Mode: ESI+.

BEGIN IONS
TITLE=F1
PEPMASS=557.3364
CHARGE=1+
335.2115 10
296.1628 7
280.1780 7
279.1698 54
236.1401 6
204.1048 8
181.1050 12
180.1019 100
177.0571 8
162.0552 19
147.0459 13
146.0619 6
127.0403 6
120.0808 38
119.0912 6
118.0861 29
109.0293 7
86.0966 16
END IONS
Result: The ion at 279.1698 would be the monomer if this is a proton-bound dimer. Small ions: 120.0808 C8H10N+, 118.0861 C5H12NO2+, 109.0293 C6H5O2+, 86.0966 C5H12N+. Possible markers: 120.0808 (phenylalanine immonium), 86.0966 (leucine or isoleucine immonium). It comes off at 2.5 min.

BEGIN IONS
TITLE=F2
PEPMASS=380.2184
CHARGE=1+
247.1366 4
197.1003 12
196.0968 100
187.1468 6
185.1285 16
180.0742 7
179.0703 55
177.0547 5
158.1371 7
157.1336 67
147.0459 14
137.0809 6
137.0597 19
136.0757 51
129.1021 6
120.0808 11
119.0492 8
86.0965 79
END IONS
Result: [M+H]+ of C19H29N3O5; a weak lead is Thr-Ile-Phe, CCC(C)C(NC(=O)C(N)C(C)O)C(=O)NC(Cc1ccccc1)C(=O)O or something close to it. Likely class: Polypeptides. A better scan would help confirm this. It comes off at 2.4 min.
Peaks: 196.0968 C10H14NO3+; 185.1285 C9H17N2O2+; 179.0703 C10H11O3+; 177.0547 C10H9O3+; 157.1336 C8H17N2O+; 137.0597 C8H9O2+; 136.0757 C8H10NO+; 129.1021 C6H13N2O+; 120.0808 C8H10N+; 119.0492 C8H7O+; 86.0965 C5H12N+
Ranked candidates for C19H29N3O5 [M+H]+: Thr-Ile-Phe, CCC(C)C(NC(=O)C(N)C(C)O)C(=O)NC(Cc1ccccc1)C(=O)O, p=0.35; Thr-Leu-Phe, CC(C)CC(NC(=O)C(N)C(C)O)C(=O)NC(Cc1ccccc1)C(=O)O, p=0.06; other, p=0.59

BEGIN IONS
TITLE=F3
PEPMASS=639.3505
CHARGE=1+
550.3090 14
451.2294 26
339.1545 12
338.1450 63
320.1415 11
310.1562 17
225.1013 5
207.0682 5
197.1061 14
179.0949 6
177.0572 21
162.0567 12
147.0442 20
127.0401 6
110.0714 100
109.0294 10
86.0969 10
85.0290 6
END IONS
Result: Small ions: 109.0294 C6H5O2+, 86.0969 C5H12N+, 85.0290 C4H5O2+. It comes off at 2.2 min.

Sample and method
Sample origin: Zea mays with Bacillus subtilis
Instrument: Q-Exactive
Preparation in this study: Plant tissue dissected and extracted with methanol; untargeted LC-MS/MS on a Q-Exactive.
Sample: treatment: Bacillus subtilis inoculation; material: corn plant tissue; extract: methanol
Dataset: Corn-Bacillus Interaction V
